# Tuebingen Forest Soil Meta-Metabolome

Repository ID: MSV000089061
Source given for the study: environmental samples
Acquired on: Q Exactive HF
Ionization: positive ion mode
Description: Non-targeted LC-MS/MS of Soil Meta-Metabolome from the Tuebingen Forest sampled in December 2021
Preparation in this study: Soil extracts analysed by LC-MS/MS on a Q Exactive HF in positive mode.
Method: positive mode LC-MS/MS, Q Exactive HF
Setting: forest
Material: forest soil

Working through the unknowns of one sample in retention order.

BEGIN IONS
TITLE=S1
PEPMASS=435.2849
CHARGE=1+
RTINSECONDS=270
58.0658 155 C3H8N+
60.0451 242 C2H6NO+
74.0970 999 C4H12N+
81.0702 101 C6H9+
95.0856 107 C7H11+
107.0860 192 C8H11+
109.1011 107 C8H13+
119.0852 129 C9H11+
121.1012 138
133.1008 153
136.0618 89
145.1011 87
147.0803 93 C10H11O+
147.1165 107
149.0960 360 C10H13O+
159.1165 117
197.1319 122 C15H17+
209.1315 90
211.1474 142 C16H19+
253.1949 303 C19H25+
299.1992 144
313.1962 114
END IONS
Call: Likely formula C24H35NO5 ([M+NH4]+, ion C24H39N2O5+).

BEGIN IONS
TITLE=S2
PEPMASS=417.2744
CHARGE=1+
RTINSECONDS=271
60.0450 135 C2H6NO+
133.1012 79
155.0854 204 C12H11+
159.1167 142
171.1168 50
173.1324 68
197.1324 125 C15H17+
201.1637 44 C15H21+
211.1479 445 C16H19+
212.1513 86
253.1947 999 C19H25+
254.1982 224
271.2038 43
281.1895 53 C20H25O+
299.2001 346 C20H27O2+
300.2035 86
312.2318 112 C21H30NO+
316.2268 161 C20H30NO2+
317.2069 96
358.2370 161 C22H32NO3+ (loss of C2H5NO)
359.2404 45
417.2742 523 C24H37N2O4+ precursor
END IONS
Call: Ion formula probably C24H37N2O4+. Another ion of the same compound would help confirm this.

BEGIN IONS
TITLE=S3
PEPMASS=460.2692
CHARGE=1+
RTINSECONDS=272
58.0658 197 C3H8N+
60.0451 104 C2H6NO+
74.0969 112 C4H12N+
95.0858 124 C7H11+
107.0857 119 C8H11+
121.1012 238
133.1011 108
135.1167 126
145.0650 103 C10H9O+
147.0804 999 C10H11O+
148.0839 120
161.0961 145 C11H13O+
171.1170 106
187.1116 342 C13H15O+
195.1166 130 C15H15+
265.1948 177 C20H25+
283.2052 520 C20H27O+
284.2079 108
362.1940 160
401.2308 119
402.2265 179
460.2684 472 C26H38NO6+ precursor
END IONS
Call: Ion formula probably C26H38NO6+.

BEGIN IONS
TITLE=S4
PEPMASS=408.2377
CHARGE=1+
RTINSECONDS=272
58.0658 727 C3H8N+
60.0451 596 C2H6NO+
74.0970 907 C4H12N+
95.0858 422 C7H11+
100.0760 436 C5H10NO+
107.0857 388 C8H11+
109.1015 397 C8H13+
121.1013 536
133.1012 450
145.1012 478
147.0804 410 C10H11O+
147.1169 472
149.0961 922 C10H13O+
157.1013 383
159.1171 296
161.1327 310
171.1169 316
251.1795 363 C19H23+
253.1949 741 C19H25+
271.2051 999 C19H27O+
297.1852 500 C20H25O2+
313.2150 419
END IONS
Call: Likely formula C22H33NO6 ([M+H]+, ion C22H34NO6+).
Structure candidates for C22H33NO6 [M+H]+, most likely first: C=C1CCC2C(C)(CO)C(O)CCC2(C)C1CC=C1C(=O)OCC1OC(=O)CN, p=0.20 | none of these, p=0.80

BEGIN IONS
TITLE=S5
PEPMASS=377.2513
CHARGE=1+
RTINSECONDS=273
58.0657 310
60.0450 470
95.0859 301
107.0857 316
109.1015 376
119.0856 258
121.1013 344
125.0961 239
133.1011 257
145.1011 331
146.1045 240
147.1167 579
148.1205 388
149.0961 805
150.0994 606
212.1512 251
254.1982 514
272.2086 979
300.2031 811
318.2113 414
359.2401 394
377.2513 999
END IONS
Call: Composition C22H34NO4+; not identified further. What was isolated is the M+1 isotope of that ion.

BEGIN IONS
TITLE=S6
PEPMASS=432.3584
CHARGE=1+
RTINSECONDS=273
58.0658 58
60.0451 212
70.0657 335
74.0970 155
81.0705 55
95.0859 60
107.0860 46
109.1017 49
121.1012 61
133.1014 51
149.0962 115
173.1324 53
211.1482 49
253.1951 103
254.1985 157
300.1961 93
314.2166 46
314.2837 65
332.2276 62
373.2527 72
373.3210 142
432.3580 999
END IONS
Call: Fragments with one fitting formula: 149.0962 C10H13O+, 109.1017 C8H13+, 107.0860 C8H11+, 95.0859 C7H11+. No formula scored well. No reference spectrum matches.

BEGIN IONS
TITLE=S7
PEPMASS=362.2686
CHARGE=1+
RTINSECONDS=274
58.0658 249 C3H8N+
60.0451 518 C2H6NO+
74.0970 302 C4H12N+
81.0704 317 C6H9+
93.0703 312 C7H9+
95.0859 306 C7H11+
107.0858 360 C8H11+
109.1014 448 C8H13+
121.1013 398
123.1169 999
133.1012 562
135.1168 399
147.1170 225
149.1325 459
159.1167 265
173.1324 273
199.1481 210 C15H19+
257.2255 366
303.1945 299
303.2310 809
304.2332 242
362.2711 977 C22H36NO3+ precursor
END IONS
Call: Likely formula C22H35NO3 ([M+H]+, ion C22H36NO3+).

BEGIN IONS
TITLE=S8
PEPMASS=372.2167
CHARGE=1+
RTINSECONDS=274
58.0658 198 C3H8N+
60.0451 248 C2H6NO+
107.0858 148 C8H11+
109.1014 247 C8H13+
119.0857 158 C9H11+
121.1013 320
123.1170 172
125.0962 262 C8H13O+
145.1011 231
147.0806 162 C10H11O+
147.1168 625
149.0961 999 C10H13O+
163.1117 183 C11H15O+
187.1117 339 C13H15O+
211.1480 266 C16H19+
253.1949 442 C19H25+
269.1896 223 C19H25O+
271.2055 876 C19H27O+
299.2001 616 C20H27O2+ (loss of C2H3NO2)
315.1949 310 C20H27O3+ (loss of C2H3NO)
317.2102 360
358.2374 309
END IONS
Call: Ion formula probably C22H30NO4+.
